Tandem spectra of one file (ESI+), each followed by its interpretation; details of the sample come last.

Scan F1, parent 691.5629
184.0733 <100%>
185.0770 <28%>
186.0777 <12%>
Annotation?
Reads as inorganic or metal-containing ion. This scan alone may not settle the call. Retention 2874 s.

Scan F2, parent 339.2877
93.0696 <3%> <C7H9+>
95.0853 <12%> <C7H11+>
97.0645 <2%> <C6H9O+>
97.1009 <9%> <C7H13+>
101.0593 <1%> <C5H9O2+>
107.0854 <4%> <C8H11+>
109.1011 <7%> <C8H13+>
111.0802 <2%> <C7H11O+>
111.1166 <4%> <C8H15+>
121.1011 <10%> <C9H13+>
123.1168 <3%> <C9H15+>
125.0958 <2%> <C8H13O+>
125.1323 <1%> <C9H17+>
135.1167 <9%> <C10H15+>
137.1325 <1%> <C10H17+>
139.1118 <2%> <C9H15O+>
149.1325 <6%> <C11H17+>
151.1483 <2%> <C11H19+>
153.1275 <2%> <C10H17O+>
163.1480 <3%> <C12H19+>
165.1638 <2%> <C12H21+>
167.1428 <1%> <C11H19O+>
177.1634 <1%> <C13H21+>
179.1803 <1%> <C13H23+>
181.1592 <1%> <C12H21O+>
191.1797 <1%> <C14H23+>
247.2419 <4%> <C18H31+ (C3H8O3 lost)>
265.2527 <6%> <C18H33O+ (C3H6O2 lost)>
339.2894 <100%> <precursor>
Which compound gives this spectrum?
Likely formula C21H40O4 ([M+H-H2O]+, ion C21H39O3+). Retention 2829 s.

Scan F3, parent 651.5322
141.0358 <7%>
143.0623 <8%>
145.0304 <7%>
155.0721 <8%>
157.0114 <10%>
159.0278 <7%>
161.0251 <4%>
167.0282 <5%>
169.0187 <8%>
171.0411 <8%>
173.0707 <6%>
181.0214 <7%>
183.0539 <9%>
185.0717 <10%>
187.0702 <6%>
195.0794 <6%>
197.0647 <8%>
199.0764 <8%> <C13H11O2+>
201.1642 <8%> <C15H21+>
209.1342 <5%>
211.1513 <10%>
213.1948 <8%>
223.1166 <6%>
225.2037 <7%>
227.1554 <5%>
237.1570 <5%>
239.1155 <6%>
249.2270 <4%>
253.2375 <4%>
267.3012 <11%>
293.2049 <9%>
311.2589 <6%> <C19H35O3+>
325.3023 <7%>
341.3199 <100%> <C25H41+>
367.3215 <16%> <C23H43O3+>
633.6238 <6%>
What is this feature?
Ion formula probably C43H71O4+. Retention 2963 s.

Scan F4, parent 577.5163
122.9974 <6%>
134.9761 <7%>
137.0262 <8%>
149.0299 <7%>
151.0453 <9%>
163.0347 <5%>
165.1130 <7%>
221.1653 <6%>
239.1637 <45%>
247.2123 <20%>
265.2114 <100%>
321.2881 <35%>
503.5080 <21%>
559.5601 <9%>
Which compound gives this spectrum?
Ion formula probably C37H69O4+. This scan alone may not settle the call. Retention 2908 s.

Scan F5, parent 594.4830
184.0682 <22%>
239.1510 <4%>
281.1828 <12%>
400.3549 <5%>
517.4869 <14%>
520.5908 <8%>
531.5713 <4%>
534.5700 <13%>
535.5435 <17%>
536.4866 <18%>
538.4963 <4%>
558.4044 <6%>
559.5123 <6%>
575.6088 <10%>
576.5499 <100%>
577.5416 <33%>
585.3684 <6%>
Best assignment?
Ion formula C32H69NO6P+; adduct and structure open. This scan alone may not settle the call. Retention 2933 s.

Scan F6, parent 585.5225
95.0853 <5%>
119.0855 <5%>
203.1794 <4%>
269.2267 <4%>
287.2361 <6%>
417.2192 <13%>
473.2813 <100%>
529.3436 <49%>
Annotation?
Ion formula probably C39H69O3+. This scan alone may not settle the call. Much of the strong signal is not assigned to this ion. Retention 2881 s.

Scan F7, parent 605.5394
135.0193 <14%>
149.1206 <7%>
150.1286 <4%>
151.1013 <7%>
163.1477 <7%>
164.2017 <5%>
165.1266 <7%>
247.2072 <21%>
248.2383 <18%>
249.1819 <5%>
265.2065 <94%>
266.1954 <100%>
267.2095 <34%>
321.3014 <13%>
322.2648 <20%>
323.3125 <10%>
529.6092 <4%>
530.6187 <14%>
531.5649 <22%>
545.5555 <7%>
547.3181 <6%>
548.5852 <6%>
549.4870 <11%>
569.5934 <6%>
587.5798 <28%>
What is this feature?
Ion formula probably C39H71O4+. The selected precursor is its M+2 isotope peak. Retention 2983 s.

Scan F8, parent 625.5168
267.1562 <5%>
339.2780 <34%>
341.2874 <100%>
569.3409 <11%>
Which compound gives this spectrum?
Ion formula C41H69O4+; adduct and structure open. This scan alone may not settle the call. Much of the strong signal is not assigned to this ion. Retention 2836 s.

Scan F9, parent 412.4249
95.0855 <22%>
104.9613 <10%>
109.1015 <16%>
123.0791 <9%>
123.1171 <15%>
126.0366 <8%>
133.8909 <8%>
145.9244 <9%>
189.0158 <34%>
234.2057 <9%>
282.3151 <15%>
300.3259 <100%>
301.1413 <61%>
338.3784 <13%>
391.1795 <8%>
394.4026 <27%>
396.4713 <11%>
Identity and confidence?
By mass alone: 123.1171 C9H15+, 109.1015 C8H13+, 95.0855 C7H11+. No formula scored well. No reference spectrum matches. Retention 2880 s.

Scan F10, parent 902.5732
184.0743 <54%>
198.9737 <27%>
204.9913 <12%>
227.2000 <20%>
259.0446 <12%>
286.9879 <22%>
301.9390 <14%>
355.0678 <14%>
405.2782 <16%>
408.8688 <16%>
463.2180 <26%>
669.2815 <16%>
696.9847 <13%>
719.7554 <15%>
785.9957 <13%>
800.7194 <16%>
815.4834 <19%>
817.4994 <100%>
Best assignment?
Ion formula probably C47H85NO13P+. This scan alone may not settle the call. Retention 2837 s.

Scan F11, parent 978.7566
241.1270 <5%>
259.1323 <6%> <C16H19O3+>
277.1352 <22%>
295.1367 <26%> <C22H17N+•>
333.2369 <10%>
351.2594 <14%>
355.2285 <9%> <C23H31O3+>
369.2917 <6%>
489.4459 <7%> <C36H57+>
493.4158 <5%>
501.3909 <7%>
505.4636 <5%>
507.4469 <6%>
515.4835 <9%> <C35H63O2+>
517.3676 <9%> <C35H49O3+>
519.4973 <14%>
521.4066 <14%>
533.4357 <11%>
535.4509 <15%>
539.4064 <10%>
553.3739 <9%> <C31H53O8+>
613.5424 <33%>
627.4687 <26%> <C32H67O11+>
631.5021 <100%>
645.4883 <39%>
649.6094 <40%>
663.5913 <10%> <C42H79O5+>
795.6656 <7%>
797.7080 <7%>
815.7581 <15%>
833.6670 <8%> <C54H89O6+>
889.8157 <6%>
907.7440 <17%> <C54H101NO9+•>
925.8334 <15%>
943.7643 <10%>
961.7570 <18%> <C57H103NO10+•>
What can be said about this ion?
Ion formula probably C57H104NO11+. Class: Glycerolipids. This scan alone may not settle the call. Retention 2948 s.

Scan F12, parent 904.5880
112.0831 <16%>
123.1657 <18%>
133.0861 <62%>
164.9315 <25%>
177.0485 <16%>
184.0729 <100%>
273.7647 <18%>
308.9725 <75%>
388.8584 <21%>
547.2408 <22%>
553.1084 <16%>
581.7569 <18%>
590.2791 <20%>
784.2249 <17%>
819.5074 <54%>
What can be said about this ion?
Ion formula probably C47H87NO13P+. This scan alone may not settle the call. Retention 2935 s.

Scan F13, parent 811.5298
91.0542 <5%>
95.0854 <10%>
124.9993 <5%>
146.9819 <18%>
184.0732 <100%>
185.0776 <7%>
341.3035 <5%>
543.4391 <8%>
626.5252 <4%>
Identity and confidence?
Probably PS 38:5, C44H76NO10P, as [M+H]+. The selected precursor is its M+1 isotope peak. Retention 2901 s.

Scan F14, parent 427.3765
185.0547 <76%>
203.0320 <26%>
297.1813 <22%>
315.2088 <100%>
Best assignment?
Ion formula C26H51O4+; adduct and structure open. This scan alone may not settle the call. Much of the strong signal is not assigned to this ion. Retention 2863 s.

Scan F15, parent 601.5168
90.9066 <5%>
91.0538 <13%> <C7H7+>
93.0695 <38%> <C7H9+>
95.0852 <58%> <C7H11+>
97.0642 <8%> <C6H9O+>
97.1009 <17%> <C7H13+>
105.0702 <11%> <C8H9+>
107.0852 <27%> <C8H11+>
109.1009 <49%> <C8H13+>
111.1163 <9%> <C8H15+>
119.0852 <10%> <C9H11+>
121.1012 <42%> <C9H13+>
123.1166 <21%> <C9H15+>
131.0855 <9%> <C10H11+>
135.1168 <26%> <C10H15+>
137.0202 <5%>
137.1322 <9%> <C10H17+>
145.1009 <14%> <C11H13+>
149.1323 <12%> <C11H17+>
159.1168 <14%> <C12H15+>
161.1334 <7%> <C12H17+>
163.1479 <8%> <C12H19+>
173.1332 <11%> <C13H17+>
177.1630 <11%> <C13H21+>
205.1940 <11%>
233.1515 <5%>
238.9992 <13%>
239.2361 <9%> <C16H31O+>
243.2075 <6%>
313.2733 <85%> <C19H37O3+>
341.3046 <80%> <C21H41O3+>
363.1724 <19%>
395.3131 <12%>
422.2422 <5%>
533.1128 <6%>
601.5208 <100%> <precursor>
What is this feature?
Ion formula probably C39H69O4+. Retention 2943 s.

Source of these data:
Organism: Homo sapiens
Instrument: LTQ Orbitrap Velos
Preparation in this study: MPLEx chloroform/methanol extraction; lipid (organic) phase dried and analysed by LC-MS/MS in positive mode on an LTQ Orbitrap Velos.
Method: lipidomics, positive mode
Treatment: icMERS-CoV infection
Material: Calu-3 2B4 cells
Time: 0 hours
Data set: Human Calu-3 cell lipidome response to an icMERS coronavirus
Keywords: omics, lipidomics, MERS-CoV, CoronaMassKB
